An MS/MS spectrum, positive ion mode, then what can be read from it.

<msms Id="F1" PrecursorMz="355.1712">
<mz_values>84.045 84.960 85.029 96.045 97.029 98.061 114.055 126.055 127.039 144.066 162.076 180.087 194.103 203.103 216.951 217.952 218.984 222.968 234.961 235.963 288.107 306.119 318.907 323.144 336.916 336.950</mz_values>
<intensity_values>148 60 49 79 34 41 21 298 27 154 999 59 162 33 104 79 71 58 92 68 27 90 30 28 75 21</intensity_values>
<assignment>"C4H6NO+" "" "C4H5O2+" "C5H6NO+" "" "C5H8NO+" "" "C6H8NO2+" "" "C6H10NO3+" "C6H12NO4+" "C6H14NO5+" "C7H16NO5+" "" "" "" "" "" "" "" "" "C12H20NO8+ loss of CH7NO" "" "" "" ""</assignment>
</msms>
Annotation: [M+H]+ of C13H26N2O9; a weak lead is COC1OC(CO)C(OC2OC(CO)C(O)C(O)C2N)C(O)C1N or something close to it. Estimated probability 0.51. Observed at 33 s.
Ranked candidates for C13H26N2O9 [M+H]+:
  COC1OC(CO)C(OC2OC(CO)C(O)C(O)C2N)C(O)C1N, p=11%
  not listed, p=89%

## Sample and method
Source given for the study: environmental samples
MS platform: Q Exactive
Preparation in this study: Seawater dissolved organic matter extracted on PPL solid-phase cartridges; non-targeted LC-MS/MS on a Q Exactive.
Extract: PPL solid-phase extraction
Material: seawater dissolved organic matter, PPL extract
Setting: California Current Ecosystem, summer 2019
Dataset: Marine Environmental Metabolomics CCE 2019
